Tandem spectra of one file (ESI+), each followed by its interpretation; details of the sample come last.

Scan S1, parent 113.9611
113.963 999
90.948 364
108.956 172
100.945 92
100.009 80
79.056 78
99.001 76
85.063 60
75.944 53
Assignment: Likely inorganic or metal-containing ion. (p = 0.80). Retention time: 722 s.

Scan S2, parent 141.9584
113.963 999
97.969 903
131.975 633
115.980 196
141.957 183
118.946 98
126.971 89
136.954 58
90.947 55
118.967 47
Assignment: Likely inorganic or metal-containing ion. (p = 0.80). Retention time: 672 s.

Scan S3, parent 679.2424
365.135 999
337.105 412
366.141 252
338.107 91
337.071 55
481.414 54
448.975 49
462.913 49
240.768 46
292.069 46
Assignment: Ion formula probably C35H35N8O5S+. A better scan would help confirm this. (p = 0.73). Retention time: 722 s.
Peak formulas, by exact mass: 292.069: C11H10N5O5+
Candidates for C35H34N8O5S [M+H]+, with the chance of each: 13% [C-]#[N+]C(=Cc1cc2c(s1)-c1ccc(N(C)CCOC(=O)NCc3ccc(COc4nc(N)nc5nc[nH]c45)cc3)cc1C2(C)C)C(=O)OC | 6% COC(=O)C(C#N)=Cc1cc2c(s1)-c1ccc(N(C)CCOC(=O)NCc3ccc(COc4nc(N)nc5nc[nH]c45)cc3)cc1C2(C)C | 81% other

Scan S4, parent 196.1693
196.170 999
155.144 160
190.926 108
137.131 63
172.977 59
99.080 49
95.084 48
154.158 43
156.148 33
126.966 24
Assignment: Ion formula probably C12H22NO+. Retention time: 663 s.

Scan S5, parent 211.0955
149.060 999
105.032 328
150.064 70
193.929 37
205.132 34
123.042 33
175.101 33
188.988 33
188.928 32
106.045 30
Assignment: [M+H]+ of C11H14O4, probably 2-(2-Hydroxyethoxy)ethyl benzoate, O=C(OCCOCCO)c1ccccc1. A better scan would help confirm this. (p = 0.70). Retention time: 682 s.
Peak formulas, by exact mass: 149.060: C9H9O2+ (*CCOC(=O)c1ccccc1)
Candidates for C11H14O4 [M+H]+, with the chance of each: 70% 2-(2-Hydroxyethoxy)ethyl benzoate, O=C(OCCOCCO)c1ccccc1 | 30% other

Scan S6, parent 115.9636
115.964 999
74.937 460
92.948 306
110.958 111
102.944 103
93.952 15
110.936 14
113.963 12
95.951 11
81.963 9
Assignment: Likely inorganic or metal-containing ion. (p = 0.80). Retention time: 665 s.

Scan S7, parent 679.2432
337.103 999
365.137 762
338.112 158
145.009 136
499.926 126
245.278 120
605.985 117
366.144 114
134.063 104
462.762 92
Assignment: Likely formula C35H34N8O5S ([M+H]+, ion C35H35N8O5S+). (p = 0.74). Retention time: 690 s.
Peak formulas, by exact mass: 134.063: C5H12NOS+ | 338.112: C18H16N3O4+
Candidates for C35H34N8O5S [M+H]+, with the chance of each: 20% [C-]#[N+]C(=Cc1cc2c(s1)-c1ccc(N(C)CCOC(=O)NCc3ccc(COc4nc(N)nc5nc[nH]c45)cc3)cc1C2(C)C)C(=O)OC | 10% COC(=O)C(C#N)=Cc1cc2c(s1)-c1ccc(N(C)CCOC(=O)NCc3ccc(COc4nc(N)nc5nc[nH]c45)cc3)cc1C2(C)C | 70% other

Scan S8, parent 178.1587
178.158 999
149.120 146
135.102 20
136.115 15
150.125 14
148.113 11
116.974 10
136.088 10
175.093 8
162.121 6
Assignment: Likely formula C12H19N ([M+H]+, ion C12H20N+). A better scan would help confirm this. (p = 0.91). Retention time: 663 s.
Peak formulas, by exact mass: 149.120: C10H15N+• | 178.158: C12H20N+ precursor

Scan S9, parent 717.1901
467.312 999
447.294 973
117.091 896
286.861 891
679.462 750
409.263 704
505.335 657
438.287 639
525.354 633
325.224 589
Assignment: Small ions: 117.091 C6H13O2+. Retention time: 655 s.

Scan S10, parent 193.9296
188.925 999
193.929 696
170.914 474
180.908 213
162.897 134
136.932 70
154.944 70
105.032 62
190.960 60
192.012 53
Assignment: Likely inorganic or metal-containing ion. (p = 0.80). Retention time: 671 s.

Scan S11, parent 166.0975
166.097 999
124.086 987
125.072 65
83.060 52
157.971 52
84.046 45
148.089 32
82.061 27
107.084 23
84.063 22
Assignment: Likely formula C8H11N3O ([M+H]+, ion C8H12N3O+). A better scan would help confirm this. (p = 0.87). Retention time: 662 s.
Peak formulas, by exact mass: 83.060: C4H7N2+ (loss of C4H5NO) | 124.086: C6H10N3+ (loss of C2H2O) | 166.097: C8H12N3O+ precursor
Candidates for C8H11N3O [M+H]+, with the chance of each: 6% CC(=O)Nc1cnc(C)nc1C (in silico) | 5% N-(2,5-dimethylpyrimidin-4-yl)acetamide, CC(=O)Nc1nc(C)ncc1C (in silico) | 5% N-(4,6-dimethylpyrimidin-2-yl)acetamide, CC(=O)Nc1nc(C)cc(C)n1 | 5% 1-(4,6-dimethyl-1,3,5-triazin-2-yl)propan-2-one, CC(=O)Cc1nc(C)nc(C)n1 | 79% other

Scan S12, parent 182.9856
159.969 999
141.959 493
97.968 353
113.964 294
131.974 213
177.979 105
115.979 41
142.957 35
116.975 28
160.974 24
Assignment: Likely inorganic or metal-containing ion. (p = 0.80). Retention time: 675 s.

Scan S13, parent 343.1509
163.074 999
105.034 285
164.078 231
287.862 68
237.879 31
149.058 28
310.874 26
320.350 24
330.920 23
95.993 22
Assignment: Unassigned. Retention time: 680 s.

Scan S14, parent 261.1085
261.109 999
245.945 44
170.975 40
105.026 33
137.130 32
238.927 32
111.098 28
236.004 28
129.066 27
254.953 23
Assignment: Ion formula probably C13H18NaO4+. Another ion of the same compound would help confirm this. Retention time: 724 s.

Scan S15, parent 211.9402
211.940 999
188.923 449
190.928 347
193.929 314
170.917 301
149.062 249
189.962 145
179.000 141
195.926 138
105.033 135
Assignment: Likely inorganic or metal-containing ion. (p = 0.65). Retention time: 667 s.

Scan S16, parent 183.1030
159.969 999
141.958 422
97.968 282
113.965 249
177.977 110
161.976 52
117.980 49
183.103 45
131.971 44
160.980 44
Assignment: Likely inorganic or metal-containing ion. (p = 0.80). Retention time: 697 s.

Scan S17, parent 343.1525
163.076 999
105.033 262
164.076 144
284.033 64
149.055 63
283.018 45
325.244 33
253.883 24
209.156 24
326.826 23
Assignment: Likely Di(propylene glycol) dibenzoate, CC(COCC(C)OC(=O)c1ccccc1)OC(=O)c1ccccc1 or a close isomer (C20H22O5, [M+H]+). A better scan would help confirm this. (p = 0.79). Retention time: 739 s.
Peak formulas, by exact mass: 105.033: C7H5O+ | 163.076: C10H11O2+ (loss of C10H12O3)
Candidates for C20H22O5 [M+H]+, with the chance of each: 39% Di(propylene glycol) dibenzoate, CC(COCC(C)OC(=O)c1ccccc1)OC(=O)c1ccccc1 | 9% 2-(2-benzoyloxypropoxy)propyl benzoate, CC(COC(=O)c1ccccc1)OCC(C)OC(=O)c1ccccc1 | 8% 3-(3-benzoyloxypropoxy)propyl benzoate, O=C(OCCCOCCCOC(=O)c1ccccc1)c1ccccc1 | 7% 2-(1-benzoyloxypropan-2-yloxy)propyl benzoate, CC(COC(=O)c1ccccc1)OC(C)COC(=O)c1ccccc1 | 37% other

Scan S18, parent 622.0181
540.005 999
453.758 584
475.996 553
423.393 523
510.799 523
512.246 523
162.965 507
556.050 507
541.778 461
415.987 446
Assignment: Likely inorganic or metal-containing ion. (p = 0.65). Retention time: 680 s.

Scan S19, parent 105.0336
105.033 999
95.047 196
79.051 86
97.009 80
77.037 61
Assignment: Likely formula C7H4O ([M+H]+, ion C7H5O+). Retention time: 725 s.

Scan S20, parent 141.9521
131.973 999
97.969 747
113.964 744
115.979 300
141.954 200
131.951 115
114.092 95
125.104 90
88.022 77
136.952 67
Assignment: Likely inorganic or metal-containing ion. (p = 0.80). Retention time: 728 s.

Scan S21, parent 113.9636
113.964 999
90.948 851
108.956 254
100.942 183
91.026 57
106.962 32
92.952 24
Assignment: Likely inorganic or metal-containing ion. (p = 0.80). Retention time: 736 s.

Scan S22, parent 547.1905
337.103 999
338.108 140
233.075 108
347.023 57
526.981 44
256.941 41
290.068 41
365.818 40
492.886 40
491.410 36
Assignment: Ion formula probably C30H31N2O6S+. A better scan would help confirm this. (p = 0.78). Retention time: 696 s.
Peak formulas, by exact mass: 233.075: C12H13N2OS+ | 290.068: C11H16NO6S+ | 337.103: C24H17S+

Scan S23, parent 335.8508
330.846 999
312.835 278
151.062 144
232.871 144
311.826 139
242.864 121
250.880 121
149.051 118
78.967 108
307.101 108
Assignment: Likely inorganic or metal-containing ion. (p = 0.65). Retention time: 680 s.

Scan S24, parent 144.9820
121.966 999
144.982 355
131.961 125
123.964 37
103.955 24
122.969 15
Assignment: Likely inorganic or metal-containing ion. (p = 0.80). Retention time: 661 s.

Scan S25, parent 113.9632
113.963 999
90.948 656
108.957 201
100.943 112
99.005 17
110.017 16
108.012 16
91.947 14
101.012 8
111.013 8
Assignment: Likely inorganic or metal-containing ion. (p = 0.80). Retention time: 668 s.

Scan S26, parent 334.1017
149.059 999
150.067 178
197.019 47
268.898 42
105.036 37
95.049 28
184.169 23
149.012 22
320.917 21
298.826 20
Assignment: Formula candidates: C16H17FN3O2S+, score 0.30. Retention time: 737 s.

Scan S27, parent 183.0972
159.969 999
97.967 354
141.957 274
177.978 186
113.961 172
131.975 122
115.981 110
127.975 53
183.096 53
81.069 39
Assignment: Likely inorganic or metal-containing ion. (p = 0.80). Retention time: 692 s.

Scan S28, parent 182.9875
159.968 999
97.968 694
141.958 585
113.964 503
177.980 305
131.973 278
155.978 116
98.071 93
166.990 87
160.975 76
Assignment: Likely inorganic or metal-containing ion. (p = 0.80). Retention time: 705 s.

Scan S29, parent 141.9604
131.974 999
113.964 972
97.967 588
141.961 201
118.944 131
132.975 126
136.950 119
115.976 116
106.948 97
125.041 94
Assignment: Likely inorganic or metal-containing ion. (p = 0.80). Retention time: 733 s.

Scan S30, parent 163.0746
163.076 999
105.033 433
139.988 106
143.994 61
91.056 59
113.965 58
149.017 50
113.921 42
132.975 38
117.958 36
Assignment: Likely formula C10H10O2 ([M+H]+, ion C10H11O2+). A better scan would help confirm this. (p = 0.88). Retention time: 678 s.
Peak formulas, by exact mass: 105.033: C7H5O+ (loss of C3H6O) | 163.076: C10H11O2+ precursor
Candidates for C10H10O2 [M+H]+, with the chance of each: 26% Benzoylacetone, CC(=O)CC(=O)c1ccccc1 | 8% Allyl benzoate, C=CCOC(=O)c1ccccc1 | 6% 1-(7-methoxycyclohepta-1,3,4,6-tetraen-1-yl)ethanone, COC1=CC=C=CC=C1C(C)=O | 60% other

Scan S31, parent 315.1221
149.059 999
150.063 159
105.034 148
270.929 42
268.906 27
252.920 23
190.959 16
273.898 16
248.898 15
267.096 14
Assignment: [M+H]+ of C18H18O5, probably Diethylene glycol dibenzoate, O=C(OCCOCCOC(=O)c1ccccc1)c1ccccc1. A better scan would help confirm this. (p = 0.83). Retention time: 675 s.
Peak formulas, by exact mass: 105.034: C7H5O+ benzoyl | 149.059: C9H9O2+ (*CCOC(=O)c1ccccc1)
Candidates for C18H18O5 [M+H]+, with the chance of each: 83% Diethylene glycol dibenzoate, O=C(OCCOCCOC(=O)c1ccccc1)c1ccccc1 | 17% other

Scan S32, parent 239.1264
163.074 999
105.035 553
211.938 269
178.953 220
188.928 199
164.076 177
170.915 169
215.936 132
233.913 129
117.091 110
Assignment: The ion is C13H19O4+. A better scan would help confirm this. Retention time: 681 s.

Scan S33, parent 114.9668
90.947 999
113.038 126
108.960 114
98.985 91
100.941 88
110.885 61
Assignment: Likely inorganic or metal-containing ion. (p = 0.80). Retention time: 704 s.

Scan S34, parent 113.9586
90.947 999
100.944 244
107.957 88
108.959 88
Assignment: Likely inorganic or metal-containing ion. A better scan would help confirm this. (p = 0.65). Retention time: 711 s.

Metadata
Source: Homo sapiens
Mass spectrometer: maXis
Sample metadata: material: feces
Study: Danone fermentation study
Keywords: fecal, fermentation, fermented foods
